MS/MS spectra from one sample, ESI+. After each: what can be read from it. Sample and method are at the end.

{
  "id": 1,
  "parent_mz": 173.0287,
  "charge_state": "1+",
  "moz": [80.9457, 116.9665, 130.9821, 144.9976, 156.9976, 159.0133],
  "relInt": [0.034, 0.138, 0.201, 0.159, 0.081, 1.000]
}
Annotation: Likely magnesium adduct ion: MgC4H6N4ONa+. A better scan would help confirm this.

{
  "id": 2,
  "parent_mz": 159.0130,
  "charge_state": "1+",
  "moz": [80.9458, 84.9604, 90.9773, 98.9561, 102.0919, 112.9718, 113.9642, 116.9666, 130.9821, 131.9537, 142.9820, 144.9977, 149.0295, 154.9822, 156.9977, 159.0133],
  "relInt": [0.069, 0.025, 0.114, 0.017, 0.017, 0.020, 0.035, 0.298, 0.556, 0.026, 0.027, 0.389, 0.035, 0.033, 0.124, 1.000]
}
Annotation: Likely inorganic or metal-containing ion.

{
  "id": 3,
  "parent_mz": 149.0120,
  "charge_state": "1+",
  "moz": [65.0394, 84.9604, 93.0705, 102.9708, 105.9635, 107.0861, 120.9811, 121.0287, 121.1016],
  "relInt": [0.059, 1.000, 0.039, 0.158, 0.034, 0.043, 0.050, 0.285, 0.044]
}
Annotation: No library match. No confident formula. Losses from the precursor: C2H6O to 102.9708.

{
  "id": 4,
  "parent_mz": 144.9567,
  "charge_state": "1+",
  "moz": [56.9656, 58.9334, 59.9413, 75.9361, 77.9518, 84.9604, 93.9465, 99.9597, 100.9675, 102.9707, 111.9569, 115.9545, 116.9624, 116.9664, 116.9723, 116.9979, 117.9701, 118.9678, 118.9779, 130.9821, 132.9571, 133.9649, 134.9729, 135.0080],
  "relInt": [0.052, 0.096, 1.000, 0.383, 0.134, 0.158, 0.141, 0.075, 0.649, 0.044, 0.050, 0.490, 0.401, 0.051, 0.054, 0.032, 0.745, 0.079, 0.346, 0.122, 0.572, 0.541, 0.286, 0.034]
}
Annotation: Likely inorganic or metal-containing ion.

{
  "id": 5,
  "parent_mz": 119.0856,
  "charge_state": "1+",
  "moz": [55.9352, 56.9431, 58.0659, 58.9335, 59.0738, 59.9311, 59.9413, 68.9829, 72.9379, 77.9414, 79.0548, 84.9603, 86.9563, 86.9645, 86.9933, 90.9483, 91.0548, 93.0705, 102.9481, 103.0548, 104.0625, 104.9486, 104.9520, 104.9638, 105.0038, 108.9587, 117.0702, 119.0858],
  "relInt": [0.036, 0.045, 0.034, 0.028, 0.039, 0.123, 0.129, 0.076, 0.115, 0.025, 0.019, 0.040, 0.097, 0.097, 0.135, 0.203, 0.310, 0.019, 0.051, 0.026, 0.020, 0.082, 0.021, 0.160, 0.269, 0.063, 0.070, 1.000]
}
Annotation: Tentative composition C9H11+.

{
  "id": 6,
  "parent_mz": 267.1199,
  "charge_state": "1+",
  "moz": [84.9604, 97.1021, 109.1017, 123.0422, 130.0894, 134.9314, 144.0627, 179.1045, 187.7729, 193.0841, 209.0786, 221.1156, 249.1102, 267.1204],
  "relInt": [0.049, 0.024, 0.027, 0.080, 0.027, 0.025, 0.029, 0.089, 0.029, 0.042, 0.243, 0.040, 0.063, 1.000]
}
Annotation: C12H20NaO5+; most likely C12H20O5 as [M+Na]+. No structure assigned.

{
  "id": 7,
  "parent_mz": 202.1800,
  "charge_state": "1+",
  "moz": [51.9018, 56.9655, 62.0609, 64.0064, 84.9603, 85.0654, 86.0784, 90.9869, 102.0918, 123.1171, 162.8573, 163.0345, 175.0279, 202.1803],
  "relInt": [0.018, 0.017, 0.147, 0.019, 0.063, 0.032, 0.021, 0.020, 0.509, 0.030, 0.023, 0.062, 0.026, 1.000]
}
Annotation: Tentative composition C11H24NO2+. This spectrum alone may not be enough to confirm it.
Ranked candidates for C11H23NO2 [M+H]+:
4-Hydroxy-1-(2-hydroxyethyl)-2,2,6,6-tetramethylpiperidine, CC1(C)CC(O)CC(C)(C)N1CCO: 25%
1-(2-hydroxyethyl)-2,2,5,5-tetramethylpiperidin-4-ol, CC1(C)CN(CCO)C(C)(C)CC1O: 3%
something else: 72%
Annotated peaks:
m/z 62.0609 C2H8NO+
m/z 85.0654 C5H9O+
m/z 102.0918 C5H12NO+
m/z 123.1171 C9H15+ (loss of C2H9NO2)
m/z 202.1803 precursor

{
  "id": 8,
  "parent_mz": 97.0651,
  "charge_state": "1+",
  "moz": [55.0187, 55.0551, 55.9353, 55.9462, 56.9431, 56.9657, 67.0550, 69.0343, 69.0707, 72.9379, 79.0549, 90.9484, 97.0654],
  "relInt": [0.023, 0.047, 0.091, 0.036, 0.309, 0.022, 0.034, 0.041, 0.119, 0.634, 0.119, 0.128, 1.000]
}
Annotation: Tentative composition C6H9O+. This spectrum alone may not be enough to confirm it.

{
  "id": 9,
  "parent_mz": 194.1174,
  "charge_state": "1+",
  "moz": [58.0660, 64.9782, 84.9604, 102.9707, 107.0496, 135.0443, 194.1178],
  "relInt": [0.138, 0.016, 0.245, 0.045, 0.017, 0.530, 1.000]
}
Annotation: Tentatively (4-carboxyphenyl)methyl-trimethylazanium, C[N+](C)(C)Cc1ccc(C(=O)O)cc1 (C11H16NO2, [M]+).
Ranked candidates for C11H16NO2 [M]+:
(4-carboxyphenyl)methyl-trimethylazanium, C[N+](C)(C)Cc1ccc(C(=O)O)cc1: 53%
(3-carboxyphenyl)methyl-trimethylazanium, C[N+](C)(C)Cc1cccc(C(=O)O)c1: 5%
something else: 42%
Annotated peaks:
m/z 58.0660 C3H8N+
m/z 135.0443 C8H7O2+ (loss of C3H9N)
m/z 194.1178 precursor

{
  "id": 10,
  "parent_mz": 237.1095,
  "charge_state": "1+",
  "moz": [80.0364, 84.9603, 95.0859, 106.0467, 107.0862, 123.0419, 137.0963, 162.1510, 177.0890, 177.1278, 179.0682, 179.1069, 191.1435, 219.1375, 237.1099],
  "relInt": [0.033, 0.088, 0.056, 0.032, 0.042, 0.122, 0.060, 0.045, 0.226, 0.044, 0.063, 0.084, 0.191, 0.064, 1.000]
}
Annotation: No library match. No confident formula. Losses from the precursor: C2H4O2 to 177.0890. Fragments with one fitting formula: 107.0862 C8H11+, 95.0859 C7H11+.

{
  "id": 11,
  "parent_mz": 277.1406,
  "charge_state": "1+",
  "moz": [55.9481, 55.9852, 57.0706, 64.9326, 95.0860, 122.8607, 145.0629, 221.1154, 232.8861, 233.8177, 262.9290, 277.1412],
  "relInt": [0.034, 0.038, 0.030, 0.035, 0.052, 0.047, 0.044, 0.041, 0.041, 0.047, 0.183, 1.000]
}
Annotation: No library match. No confident formula. Fragments with one fitting formula: 95.0860 C7H11+, 57.0706 C4H9+.

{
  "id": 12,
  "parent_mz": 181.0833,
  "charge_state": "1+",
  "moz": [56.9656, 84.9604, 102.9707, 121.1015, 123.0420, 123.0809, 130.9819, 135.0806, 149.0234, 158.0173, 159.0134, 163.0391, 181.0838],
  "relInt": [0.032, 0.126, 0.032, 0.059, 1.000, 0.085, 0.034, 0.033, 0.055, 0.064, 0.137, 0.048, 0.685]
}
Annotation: Tentative composition C8H14NaO3+.
Ranked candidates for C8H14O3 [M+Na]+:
1-hydroxypropyl 2-methylbut-2-enoate, CC=C(C)C(=O)OC(O)CC: 27%
4-hydroxy-4-methylheptane-2,6-dione, CC(=O)CC(C)(O)CC(C)=O: 9%
1-hydroxypropyl 3-methylbut-2-enoate, CCC(O)OC(=O)C=C(C)C: 7%
6-hydroxy-6-methylheptane-2,4-dione, CC(=O)CC(=O)CC(C)(C)O: 6%
something else: 51%
Annotated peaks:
m/z 123.0420 C5H8NaO2+ (loss of C3H6O)
m/z 123.0809 C8H11O+ (loss of H3NaO2)
m/z 181.0838 precursor

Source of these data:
Instrument: Q Exactive
Preparation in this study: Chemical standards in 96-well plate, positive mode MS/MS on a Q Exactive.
Study design: A dataset of chemical standards run on a 96-well plate to build MS/MS spectra for a GNPS reference library. Each well holds a different standard, so there is no experimental comparison.
Run type: standard
Method: positive mode, Q Exactive
Dataset: MSMS-Chooser - GNPS00003
MassIVE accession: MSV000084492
